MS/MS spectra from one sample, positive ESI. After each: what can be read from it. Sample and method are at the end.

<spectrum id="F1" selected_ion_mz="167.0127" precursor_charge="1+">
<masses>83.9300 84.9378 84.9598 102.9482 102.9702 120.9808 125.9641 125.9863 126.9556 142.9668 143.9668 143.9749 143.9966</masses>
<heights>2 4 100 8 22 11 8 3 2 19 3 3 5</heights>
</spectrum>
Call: Reads as inorganic or metal-containing ion. Eluted at 6.4 min.

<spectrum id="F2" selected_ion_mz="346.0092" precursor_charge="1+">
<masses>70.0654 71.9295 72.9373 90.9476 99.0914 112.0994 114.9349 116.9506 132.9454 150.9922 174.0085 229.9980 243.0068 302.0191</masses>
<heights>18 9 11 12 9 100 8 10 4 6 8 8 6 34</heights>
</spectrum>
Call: Probably not a sample metabolite as such: iron adduct ion, FeC10H14N2O8+. Eluted at 6.7 min.

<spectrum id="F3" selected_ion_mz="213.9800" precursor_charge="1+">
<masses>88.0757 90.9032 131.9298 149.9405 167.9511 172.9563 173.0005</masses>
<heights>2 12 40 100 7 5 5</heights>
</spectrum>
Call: Reads as inorganic or metal-containing ion. Eluted at 6.6 min.

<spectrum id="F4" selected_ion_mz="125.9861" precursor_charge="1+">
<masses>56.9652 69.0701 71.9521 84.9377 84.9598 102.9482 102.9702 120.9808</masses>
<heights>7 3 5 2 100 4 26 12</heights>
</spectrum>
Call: Reads as inorganic or metal-containing ion. Eluted at 6.4 min.

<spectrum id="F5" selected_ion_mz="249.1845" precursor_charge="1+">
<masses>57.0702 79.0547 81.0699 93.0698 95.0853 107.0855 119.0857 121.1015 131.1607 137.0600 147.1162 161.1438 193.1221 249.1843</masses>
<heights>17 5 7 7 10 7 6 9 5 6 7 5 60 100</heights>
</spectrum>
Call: C16H25O2+; most likely C16H24O2 as [M+H]+. No structure assigned. Eluted at 6.4 min.
Annotated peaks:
- 57.0702 C4H9+ loss of C12H16O2
- 79.0547 C6H7+ loss of C10H18O2
- 81.0699 C6H9+ loss of C10H16O2
- 93.0698 C7H9+ loss of C9H16O2
- 95.0853 C7H11+ loss of C9H14O2
- 107.0855 C8H11+ loss of C8H14O2
- 119.0857 C9H11+ loss of C7H14O2
- 121.1015 C9H13+ loss of C7H12O2
- 137.0600 C8H9O2+ loss of C8H16
- 147.1162 C11H15+ loss of C5H10O2
- 193.1221 C12H17O2+ loss of C4H8
- 249.1843 C16H25O2+ (precursor)
Possible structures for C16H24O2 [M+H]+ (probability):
- 3',5'-Bis(tert-butyl)-4'-hydroxyacetophenone, CC(=O)c1cc(C(C)(C)C)c(O)c(C(C)(C)C)c1, p=0.27
- butyl 2-(4-tert-butylphenyl)acetate, CCCCOC(=O)Cc1ccc(C(C)(C)C)cc1, p=0.03
- something else, p=0.70

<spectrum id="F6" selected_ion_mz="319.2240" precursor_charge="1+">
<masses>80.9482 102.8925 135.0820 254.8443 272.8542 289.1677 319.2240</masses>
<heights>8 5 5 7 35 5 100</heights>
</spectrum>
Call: Ion formula C18H32NaO3+; adduct and structure open. This ion alone may not settle the call. Eluted at 6.7 min.

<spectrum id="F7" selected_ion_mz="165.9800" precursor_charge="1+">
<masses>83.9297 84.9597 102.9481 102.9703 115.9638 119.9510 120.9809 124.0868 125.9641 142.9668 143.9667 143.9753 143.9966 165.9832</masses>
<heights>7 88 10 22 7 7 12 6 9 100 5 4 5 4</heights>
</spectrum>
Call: Reads as inorganic or metal-containing ion. Eluted at 6.4 min.

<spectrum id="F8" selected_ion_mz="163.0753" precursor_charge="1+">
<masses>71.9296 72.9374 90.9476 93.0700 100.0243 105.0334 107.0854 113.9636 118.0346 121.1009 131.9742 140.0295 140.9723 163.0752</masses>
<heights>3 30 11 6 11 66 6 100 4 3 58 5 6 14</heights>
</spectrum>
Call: Ion formula C10H11O2+; adduct and structure open. Much of the strong signal is not assigned to this ion. Eluted at 6.4 min.

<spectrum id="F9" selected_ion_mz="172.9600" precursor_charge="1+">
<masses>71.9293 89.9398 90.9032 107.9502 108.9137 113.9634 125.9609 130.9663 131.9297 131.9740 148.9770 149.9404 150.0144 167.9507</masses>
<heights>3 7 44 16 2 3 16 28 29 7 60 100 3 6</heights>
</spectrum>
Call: Reads as inorganic or metal-containing ion. Eluted at 6.4 min.

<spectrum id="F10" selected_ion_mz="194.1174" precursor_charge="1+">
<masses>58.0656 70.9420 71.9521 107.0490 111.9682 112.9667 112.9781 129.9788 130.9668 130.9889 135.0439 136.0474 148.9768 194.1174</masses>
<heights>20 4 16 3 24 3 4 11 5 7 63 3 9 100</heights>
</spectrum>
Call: [M]+ of C11H16NO2; best candidate, uncertain: (4-carboxyphenyl)methyl-trimethylazanium, C[N+](C)(C)Cc1ccc(C(=O)O)cc1. Eluted at 6.7 min.
Annotated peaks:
- 58.0656 C3H8N+ loss of C8H8O2
- 107.0490 C7H7O+ loss of C4H9NO
- 135.0439 C8H7O2+ loss of C3H9N
- 194.1174 C11H16NO2+ (precursor)
Possible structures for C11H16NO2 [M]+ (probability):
- (4-carboxyphenyl)methyl-trimethylazanium, C[N+](C)(C)Cc1ccc(C(=O)O)cc1, p=0.53
- something else, p=0.47

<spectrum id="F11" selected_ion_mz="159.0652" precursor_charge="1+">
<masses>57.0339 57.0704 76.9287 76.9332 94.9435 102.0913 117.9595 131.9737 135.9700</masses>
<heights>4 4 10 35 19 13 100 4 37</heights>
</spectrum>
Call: Reads as inorganic or metal-containing ion. Eluted at 6.5 min.

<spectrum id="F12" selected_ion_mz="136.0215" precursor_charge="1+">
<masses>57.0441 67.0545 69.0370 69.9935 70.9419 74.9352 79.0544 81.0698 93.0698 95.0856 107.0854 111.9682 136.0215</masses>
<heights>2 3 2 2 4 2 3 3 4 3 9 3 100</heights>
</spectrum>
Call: Reads as inorganic or metal-containing ion. This scan alone may not settle the call. Eluted at 6.7 min.

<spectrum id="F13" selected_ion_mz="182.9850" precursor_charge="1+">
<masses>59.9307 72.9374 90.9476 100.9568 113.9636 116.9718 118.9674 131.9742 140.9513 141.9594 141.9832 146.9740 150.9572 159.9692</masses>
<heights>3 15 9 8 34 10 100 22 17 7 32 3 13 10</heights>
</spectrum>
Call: Reads as inorganic or metal-containing ion. Eluted at 6.6 min.

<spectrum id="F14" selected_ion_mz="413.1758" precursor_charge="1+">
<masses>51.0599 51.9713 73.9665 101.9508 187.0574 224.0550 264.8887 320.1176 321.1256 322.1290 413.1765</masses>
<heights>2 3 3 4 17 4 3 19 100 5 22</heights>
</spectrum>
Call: Best ion formula, uncertain: C28H21N4+. Eluted at 6.5 min.
Annotated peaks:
- 320.1176 C22H14N3+ loss of C6H7N
- 321.1256 C22H15N3+•
- 413.1765 C28H21N4+ (precursor)
Possible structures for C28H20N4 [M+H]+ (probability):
- C1=c2ccccc2=NC=c2ccccc2=NC=c2ccccc2=NC=c2ccccc2=N1, p=0.11
- 2-[3-(7,8-diiminonaphthalen-1-yl)carbazol-9-yl]aniline, N=C1C=Cc2cccc(-c3ccc4c(c3)c3ccccc3n4-c3ccccc3N)c2C1=N, p=0.06
- N#Cc1cccc(-c2cc3cccc(N(Cc4ccccn4)c4ccccc4)c3cn2)c1, p=0.04
- something else, p=0.79

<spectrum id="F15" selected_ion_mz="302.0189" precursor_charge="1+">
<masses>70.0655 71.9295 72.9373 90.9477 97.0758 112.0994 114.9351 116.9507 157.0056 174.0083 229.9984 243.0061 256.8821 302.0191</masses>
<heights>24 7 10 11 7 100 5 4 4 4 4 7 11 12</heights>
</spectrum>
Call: Low-mass fragments fit 97.0758 C5H9N2+, 70.0655 C4H8N+. Often a marker: 70.0655 (proline immonium); isomers are possible. Eluted at 6.7 min.

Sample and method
Species: Homo sapiens
MS platform: Q Exactive
Clinical group: sleep deprivation
Method: C18 positive mode Q Exactive
Time: Visit2
Sampling clock time: 23:15
Material: blood plasma
Extract: methanol-water (4:1)
Title: ONR Primary - Human-Plasma
Keywords: GNPS, metabolomics, sleep, humans
